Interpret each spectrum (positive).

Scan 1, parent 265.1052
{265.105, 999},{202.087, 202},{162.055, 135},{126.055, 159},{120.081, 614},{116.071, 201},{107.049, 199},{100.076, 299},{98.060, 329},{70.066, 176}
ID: Small ions: 126.055 C6H8NO2+, 120.081 C8H10N+, 116.071 C5H10NO2+, 107.049 C7H7O+, 100.076 C5H10NO+, 98.060 C5H8NO+, 70.066 C4H8N+. Commonly read as 120.081 (phenylalanine immonium), 70.066 (proline immonium), though other structures fit. It comes off at 155 s.

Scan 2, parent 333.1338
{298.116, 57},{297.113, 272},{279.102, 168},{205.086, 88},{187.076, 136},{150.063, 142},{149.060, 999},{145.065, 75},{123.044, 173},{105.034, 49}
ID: Ion formula probably C18H21O6+. It comes off at 150 s.
Annotated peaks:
  m/z 297.113 C18H17O4+ loss of 2 H2O
  m/z 279.102 C18H15O3+ loss of 3 H2O
  m/z 205.086 C12H13O3+
  m/z 187.076 C12H11O2+
  m/z 149.060 C9H9O2+
  m/z 145.065 C10H9O+
  m/z 123.044 C7H7O2+
  m/z 105.034 C7H5O+

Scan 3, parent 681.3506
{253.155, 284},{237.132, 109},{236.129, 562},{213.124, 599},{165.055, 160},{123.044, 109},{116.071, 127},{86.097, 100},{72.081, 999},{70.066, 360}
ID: Small ions: 123.044 C7H7O2+, 116.071 C5H10NO2+, 86.097 C5H12N+, 72.081 C4H10N+, 70.066 C4H8N+. Commonly read as 70.066 (proline immonium), though other structures fit. It comes off at 158 s.

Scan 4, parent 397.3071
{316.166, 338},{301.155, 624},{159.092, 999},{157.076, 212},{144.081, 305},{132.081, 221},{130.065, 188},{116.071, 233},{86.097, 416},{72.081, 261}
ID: C22H41N2O4+; most likely C22H40N2O4 as [M+H]+. No structure assigned. This scan alone may not settle the call. It comes off at 161 s.
Annotated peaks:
  m/z 159.092 C10H11N2+
  m/z 157.076 C10H9N2+
  m/z 144.081 C10H10N+
  m/z 132.081 C9H10N+
  m/z 130.065 C9H8N+
  m/z 116.071 C5H10NO2+
  m/z 86.097 C5H12N+
  m/z 72.081 C4H10N+

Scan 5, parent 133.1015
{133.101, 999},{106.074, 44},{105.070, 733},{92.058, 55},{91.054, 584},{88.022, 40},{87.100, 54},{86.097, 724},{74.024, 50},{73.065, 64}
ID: Losses from the precursor: C2H4 to 105.070, C3H6 to 91.054. Small ions: 105.070 C8H9+, 91.054 C7H7+. Commonly read as 91.054 (benzyl or tropylium), though other structures fit. It comes off at 154 s.

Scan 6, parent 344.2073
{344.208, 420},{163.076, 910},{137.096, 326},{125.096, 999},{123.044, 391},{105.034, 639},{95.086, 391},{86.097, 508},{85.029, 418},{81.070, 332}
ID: Tentatively the lipid CAR 10:2;O2 (C17H29NO6, [M+H]+). This scan alone may not settle the call. It comes off at 159 s.
Annotated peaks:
  m/z 344.208 precursor
  m/z 163.076 C10H11O2+
  m/z 137.096 C9H13O+
  m/z 125.096 C8H13O+
  m/z 123.044 C7H7O2+
  m/z 105.034 C7H5O+
  m/z 95.086 C7H11+
  m/z 86.097 C5H12N+
  m/z 85.029 C4H5O2+
  m/z 81.070 C6H9+

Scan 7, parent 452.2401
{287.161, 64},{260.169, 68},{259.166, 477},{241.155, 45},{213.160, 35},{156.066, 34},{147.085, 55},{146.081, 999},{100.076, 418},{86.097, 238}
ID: C22H34N3O7+; most likely C22H33N3O7 as [M+H]+. No structure assigned. Likely class: Carboxylic acids and derivatives. It comes off at 162 s.
Annotated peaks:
  m/z 287.161 C13H23N2O5+
  m/z 259.166 C12H23N2O4+
  m/z 241.155 C12H21N2O3+
  m/z 146.081 C6H12NO3+
  m/z 100.076 C5H10NO+
  m/z 86.097 C5H12N+

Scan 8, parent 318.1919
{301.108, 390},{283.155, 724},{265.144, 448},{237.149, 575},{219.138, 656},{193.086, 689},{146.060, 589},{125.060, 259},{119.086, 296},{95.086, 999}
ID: Ion formula probably C15H28NO6+. It comes off at 154 s.
Annotated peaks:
  m/z 283.155 C15H23O5+ loss of H2O + NH3
  m/z 265.144 C15H21O4+ loss of 2 H2O + NH3
  m/z 237.149 C14H21O3+ loss of CH7NO3
  m/z 219.138 C14H19O2+ loss of CH9NO4
  m/z 125.060 C7H9O2+
  m/z 119.086 C9H11+
  m/z 95.086 C7H11+

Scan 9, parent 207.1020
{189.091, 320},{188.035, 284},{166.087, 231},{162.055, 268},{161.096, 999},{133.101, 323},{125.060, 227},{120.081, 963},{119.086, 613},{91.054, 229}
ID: Losses from the precursor: H2O to 189.091, CH2O2 to 161.096, C2H2O3 to 133.101. Small ions: 133.101 C10H13+, 125.060 C7H9O2+, 119.086 C9H11+, 91.054 C7H7+. Commonly read as 91.054 (benzyl or tropylium), though other structures fit. It comes off at 153 s.

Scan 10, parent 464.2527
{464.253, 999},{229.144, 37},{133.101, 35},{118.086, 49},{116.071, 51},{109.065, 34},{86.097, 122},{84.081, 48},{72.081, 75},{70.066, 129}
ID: Small ions: 133.101 C10H13+, 118.086 C5H12NO2+, 116.071 C5H10NO2+, 109.065 C7H9O+, 86.097 C5H12N+, 84.081 C5H10N+, 72.081 C4H10N+, 70.066 C4H8N+. Commonly read as 86.097 (leucine or isoleucine immonium), 84.081 (lysine or pipecolate immonium), 70.066 (proline immonium), though other structures fit. It comes off at 152 s.

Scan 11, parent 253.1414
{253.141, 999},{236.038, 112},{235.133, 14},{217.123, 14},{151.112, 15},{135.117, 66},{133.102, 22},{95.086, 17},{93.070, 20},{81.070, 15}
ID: Ion formula probably C12H22NaO4+. It comes off at 148 s.
Structure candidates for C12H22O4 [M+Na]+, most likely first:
  Dodecanedioic acid, O=C(O)CCCCCCCCCCC(=O)O 11%
  something else 89%
Annotated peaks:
  m/z 253.141 precursor
  m/z 151.112 C10H15O+
  m/z 135.117 C10H15+
  m/z 133.102 C10H13+
  m/z 95.086 C7H11+
  m/z 93.070 C7H9+
  m/z 81.070 C6H9+

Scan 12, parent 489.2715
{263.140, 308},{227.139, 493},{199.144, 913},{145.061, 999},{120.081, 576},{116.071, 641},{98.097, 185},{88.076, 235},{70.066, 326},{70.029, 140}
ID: Ion formula probably C25H37N4O6+. It comes off at 160 s.
Annotated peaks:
  m/z 263.140 C14H19N2O3+
  m/z 227.139 C11H19N2O3+
  m/z 199.144 C10H19N2O2+
  m/z 145.061 C5H9N2O3+
  m/z 120.081 C8H10N+
  m/z 116.071 C5H10NO2+
  m/z 98.097 C6H12N+
  m/z 88.076 C4H10NO+
  m/z 70.066 C4H8N+
  m/z 70.029 C3H4NO+

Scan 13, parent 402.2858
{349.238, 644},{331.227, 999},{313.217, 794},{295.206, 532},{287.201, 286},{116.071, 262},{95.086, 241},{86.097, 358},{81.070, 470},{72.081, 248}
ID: Candidate ion formulas, none certain: C21H40NO6+, score 0.51. Assuming C21H40NO6+: main product ions: 349.238 C21H33O4+, 331.227 C21H31O3+, 313.217 C21H29O2+, 287.201 C19H27O2+, 95.086 C7H11+, 81.070 C6H9+. It comes off at 158 s.

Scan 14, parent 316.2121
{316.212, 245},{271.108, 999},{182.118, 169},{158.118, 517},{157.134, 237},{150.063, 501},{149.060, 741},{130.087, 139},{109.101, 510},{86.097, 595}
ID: The ion is C16H30NO5+. Likely class: Fatty Acyls. It comes off at 147 s.
Annotated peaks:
  m/z 316.212 precursor
  m/z 182.118 C10H16NO2+
  m/z 158.118 C8H16NO2+
  m/z 149.060 C9H9O2+
  m/z 130.087 C6H12NO2+
  m/z 109.101 C8H13+
  m/z 86.097 C5H12N+

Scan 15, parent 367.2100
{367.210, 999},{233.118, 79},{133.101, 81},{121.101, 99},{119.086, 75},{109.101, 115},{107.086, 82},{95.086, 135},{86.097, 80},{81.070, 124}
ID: Small ions: 133.101 C10H13+, 119.086 C9H11+, 109.101 C8H13+, 107.086 C8H11+, 95.086 C7H11+, 86.097 C5H12N+, 81.070 C6H9+. Commonly read as 86.097 (leucine or isoleucine immonium), though other structures fit. It comes off at 159 s.

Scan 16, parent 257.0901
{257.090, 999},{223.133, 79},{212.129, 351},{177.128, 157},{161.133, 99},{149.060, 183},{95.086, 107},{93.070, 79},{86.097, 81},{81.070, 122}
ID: C12H14N2NaO3+; most likely C12H14N2O3 as [M+Na]+. No structure assigned. This ion alone may not settle the call. It comes off at 160 s.
Annotated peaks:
  m/z 257.090 precursor
  m/z 149.060 C9H9O2+
  m/z 95.086 C7H11+
  m/z 93.070 C7H9+
  m/z 81.070 C6H9+

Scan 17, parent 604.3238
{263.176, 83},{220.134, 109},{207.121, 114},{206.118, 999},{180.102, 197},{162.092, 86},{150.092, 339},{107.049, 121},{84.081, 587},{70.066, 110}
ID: Candidate ion formulas, none certain: C31H46N3O9+, score 0.44. Small ions: 150.092 C9H12NO+, 107.049 C7H7O+, 84.081 C5H10N+, 70.066 C4H8N+. Commonly read as 84.081 (lysine or pipecolate immonium), though other structures fit. It comes off at 149 s.

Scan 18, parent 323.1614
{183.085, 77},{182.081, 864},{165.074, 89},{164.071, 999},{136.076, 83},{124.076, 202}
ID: Ion formula probably C16H23N2O5+. It comes off at 155 s.
Annotated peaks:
  m/z 182.081 C9H12NO3+
  m/z 164.071 C9H10NO2+
  m/z 136.076 C8H10NO+
  m/z 124.076 C7H10NO+

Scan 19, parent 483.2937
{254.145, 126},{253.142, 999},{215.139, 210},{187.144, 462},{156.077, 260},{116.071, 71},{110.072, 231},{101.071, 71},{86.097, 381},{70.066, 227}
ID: Small ions: 156.077 C6H10N3O2+, 116.071 C5H10NO2+, 110.072 C5H8N3+, 101.071 C4H9N2O+, 86.097 C5H12N+, 70.066 C4H8N+. Commonly read as 110.072 (histidine immonium), 86.097 (leucine or isoleucine immonium), 70.066 (proline immonium), though other structures fit. It comes off at 149 s.

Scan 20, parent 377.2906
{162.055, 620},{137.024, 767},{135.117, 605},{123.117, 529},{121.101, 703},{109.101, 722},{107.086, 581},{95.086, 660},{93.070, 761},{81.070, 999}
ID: Small ions: 135.117 C10H15+, 123.117 C9H15+, 109.101 C8H13+, 107.086 C8H11+, 95.086 C7H11+, 93.070 C7H9+, 81.070 C6H9+. It comes off at 162 s.

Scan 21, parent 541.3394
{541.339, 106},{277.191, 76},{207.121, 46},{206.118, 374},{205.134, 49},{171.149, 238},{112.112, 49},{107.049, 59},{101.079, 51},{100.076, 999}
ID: Ion formula probably C30H45N4O5+. Likely class: Phenols. It comes off at 155 s.
Annotated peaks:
  m/z 541.339 precursor
  m/z 277.191 C16H25N2O2+
  m/z 206.118 C12H16NO2+
  m/z 205.134 C12H17N2O+
  m/z 171.149 C9H19N2O+
  m/z 112.112 C7H14N+
  m/z 107.049 C7H7O+
  m/z 100.076 C5H10NO+

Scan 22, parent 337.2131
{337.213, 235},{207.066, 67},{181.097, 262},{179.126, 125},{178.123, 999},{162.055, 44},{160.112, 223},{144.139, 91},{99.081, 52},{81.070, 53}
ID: C18H29N2O4+; most likely C18H28N2O4 as [M+H]+. No structure assigned. It comes off at 150 s.
Annotated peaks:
  m/z 337.213 precursor
  m/z 207.066 C11H11O4+
  m/z 181.097 C9H13N2O2+
  m/z 178.123 C11H16NO+
  m/z 162.055 C9H8NO2+
  m/z 160.112 C11H14N+
  m/z 144.139 C8H18NO+
  m/z 99.081 C6H11O+
  m/z 81.070 C6H9+

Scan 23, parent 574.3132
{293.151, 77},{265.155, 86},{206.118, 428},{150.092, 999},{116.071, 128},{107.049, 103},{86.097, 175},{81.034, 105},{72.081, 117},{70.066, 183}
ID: Candidate ion formulas, none certain: C30H44N3O8+, score 0.46. Small ions: 150.092 C9H12NO+, 116.071 C5H10NO2+, 107.049 C7H7O+, 86.097 C5H12N+, 81.034 C5H5O+, 72.081 C4H10N+, 70.066 C4H8N+. Commonly read as 86.097 (leucine or isoleucine immonium), 70.066 (proline immonium), though other structures fit. It comes off at 152 s.

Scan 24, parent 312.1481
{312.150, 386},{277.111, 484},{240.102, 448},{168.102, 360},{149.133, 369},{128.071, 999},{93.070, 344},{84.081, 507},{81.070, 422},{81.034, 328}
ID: Candidate ion formulas, none certain: C12H26NO6S+, score 0.29. Losses from the precursor: H2O + NH3 to 277.111. Small ions: 149.133 C11H17+, 128.071 C6H10NO2+, 93.070 C7H9+, 84.081 C5H10N+, 81.070 C6H9+, 81.034 C5H5O+. Commonly read as 84.081 (lysine or pipecolate immonium), though other structures fit. It comes off at 148 s.

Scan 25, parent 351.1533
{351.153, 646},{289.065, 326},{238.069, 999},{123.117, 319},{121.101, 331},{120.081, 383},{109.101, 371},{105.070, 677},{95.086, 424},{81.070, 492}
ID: C15H24N2NaO6+; most likely C15H24N2O6 as [M+Na]+. No structure assigned. This ion alone may not settle the call. It comes off at 161 s.
Annotated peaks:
  m/z 351.153 precursor
  m/z 238.069 C9H13NNaO5+
  m/z 123.117 C9H15+
  m/z 120.081 C8H10N+
  m/z 109.101 C8H13+
  m/z 105.070 C8H9+
  m/z 95.086 C7H11+
  m/z 81.070 C6H9+

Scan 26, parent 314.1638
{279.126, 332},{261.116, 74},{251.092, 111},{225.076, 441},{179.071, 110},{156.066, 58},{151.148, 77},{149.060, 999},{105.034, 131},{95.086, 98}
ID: Losses from the precursor: H2O + NH3 to 279.126. Small ions: 151.148 C11H19+, 95.086 C7H11+. It comes off at 156 s.

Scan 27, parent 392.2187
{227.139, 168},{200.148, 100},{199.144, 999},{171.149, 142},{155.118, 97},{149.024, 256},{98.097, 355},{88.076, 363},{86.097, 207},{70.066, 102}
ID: Ion formula probably C20H30N3O5+. It comes off at 153 s.
Annotated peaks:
  m/z 227.139 C11H19N2O3+
  m/z 199.144 C10H19N2O2+
  m/z 171.149 C9H19N2O+
  m/z 155.118 C8H15N2O+
  m/z 149.024 C8H5O3+
  m/z 98.097 C6H12N+
  m/z 88.076 C4H10NO+
  m/z 86.097 C5H12N+
  m/z 70.066 C4H8N+

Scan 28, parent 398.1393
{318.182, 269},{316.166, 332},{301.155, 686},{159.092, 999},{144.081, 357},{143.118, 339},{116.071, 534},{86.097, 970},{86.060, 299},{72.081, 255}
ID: Ion formula probably C17H24N3O6S+. It comes off at 162 s.
Annotated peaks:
  m/z 318.182 C17H24N3O3+ loss of SO3
  m/z 316.166 C17H22N3O3+ loss of H2O3S
  m/z 301.155 C17H21N2O3+ loss of H3NO3S
  m/z 159.092 C10H11N2+
  m/z 144.081 C10H10N+
  m/z 143.118 C7H15N2O+
  m/z 116.071 C5H10NO2+
  m/z 86.097 C5H12N+
  m/z 86.060 C4H8NO+
  m/z 72.081 C4H10N+

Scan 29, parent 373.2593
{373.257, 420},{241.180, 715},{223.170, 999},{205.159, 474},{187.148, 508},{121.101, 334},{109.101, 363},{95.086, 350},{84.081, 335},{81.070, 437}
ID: Small ions: 109.101 C8H13+, 95.086 C7H11+, 84.081 C5H10N+, 81.070 C6H9+. Commonly read as 84.081 (lysine or pipecolate immonium), though other structures fit. It comes off at 158 s.

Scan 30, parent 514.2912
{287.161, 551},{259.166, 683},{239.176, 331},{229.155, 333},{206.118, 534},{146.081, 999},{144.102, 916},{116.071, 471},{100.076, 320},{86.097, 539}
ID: Candidate ion formulas, none certain: C28H40N3O6+, score 0.37. Small ions: 146.081 C6H12NO3+, 144.102 C7H14NO2+, 116.071 C5H10NO2+, 100.076 C5H10NO+, 86.097 C5H12N+. Commonly read as 86.097 (leucine or isoleucine immonium), though other structures fit. It comes off at 157 s.

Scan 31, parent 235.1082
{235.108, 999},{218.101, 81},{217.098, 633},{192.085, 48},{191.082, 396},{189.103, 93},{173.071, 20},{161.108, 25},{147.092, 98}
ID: Tentatively 4-(2-hydroxyethyl)-6,7-dimethyl-1H-quinoxaline-2,3-dione, Cc1cc2[nH]c(=O)c(=O)n(CCO)c2cc1C (C12H14N2O3, [M+H]+). It comes off at 159 s.
Structure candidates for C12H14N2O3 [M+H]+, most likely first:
  4-(2-hydroxyethyl)-6,7-dimethyl-1H-quinoxaline-2,3-dione, Cc1cc2[nH]c(=O)c(=O)n(CCO)c2cc1C 56%
  something else 44%
Annotated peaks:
  m/z 235.108 precursor
  m/z 217.098 C12H13N2O2+ loss of H2O
  m/z 191.082 C10H11N2O2+ loss of C2H4O
  m/z 189.103 C11H13N2O+ loss of CH2O2
  m/z 147.092 C9H11N2+ loss of C3H4O3

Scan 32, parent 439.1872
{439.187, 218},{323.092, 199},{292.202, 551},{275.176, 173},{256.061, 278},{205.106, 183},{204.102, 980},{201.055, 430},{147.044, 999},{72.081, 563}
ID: C24H27N2O6+; most likely C24H26N2O6 as [M+H]+. No structure assigned. This scan alone may not settle the call. It comes off at 160 s.
Annotated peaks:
  m/z 439.187 precursor
  m/z 323.092 C19H15O5+
  m/z 275.176 C16H23N2O2+
  m/z 256.061 C14H10NO4+
  m/z 204.102 C12H14NO2+
  m/z 201.055 C12H9O3+
  m/z 147.044 C9H7O2+
  m/z 72.081 C4H10N+

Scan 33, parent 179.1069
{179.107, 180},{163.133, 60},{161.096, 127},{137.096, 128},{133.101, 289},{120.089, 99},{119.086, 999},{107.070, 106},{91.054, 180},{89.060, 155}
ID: C11H15O2+; most likely C11H14O2 as [M+H]+. No structure assigned. It comes off at 153 s.
Annotated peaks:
  m/z 179.107 precursor
  m/z 161.096 C11H13O+ loss of H2O
  m/z 137.096 C9H13O+ loss of C2H2O
  m/z 133.101 C10H13+ loss of CH2O2
  m/z 119.086 C9H11+ loss of C2H4O2
  m/z 91.054 C7H7+ loss of C4H8O2

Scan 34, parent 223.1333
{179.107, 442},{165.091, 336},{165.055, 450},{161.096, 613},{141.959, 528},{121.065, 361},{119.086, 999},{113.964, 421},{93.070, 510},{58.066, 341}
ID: C13H19O3+; most likely C13H18O3 as [M+H]+. No structure assigned. It comes off at 151 s.
Annotated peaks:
  m/z 179.107 C11H15O2+ loss of C2H4O
  m/z 165.091 C10H13O2+ loss of C3H6O
  m/z 165.055 C9H9O3+ loss of C4H10
  m/z 161.096 C11H13O+ loss of C2H6O2
  m/z 121.065 C8H9O+
  m/z 119.086 C9H11+
  m/z 93.070 C7H9+

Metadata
Sample origin: Mus musculus
Instrument: Q Exactive
Study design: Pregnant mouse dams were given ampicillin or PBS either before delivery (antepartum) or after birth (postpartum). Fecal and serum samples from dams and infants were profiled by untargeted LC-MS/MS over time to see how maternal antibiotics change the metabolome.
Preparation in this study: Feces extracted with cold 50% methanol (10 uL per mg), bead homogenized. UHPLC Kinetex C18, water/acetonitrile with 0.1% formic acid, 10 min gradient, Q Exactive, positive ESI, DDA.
Material: feces
Method: C18 positive mode DDA Q Exactive
Project: Maternal Infant Mouse Antibiotics
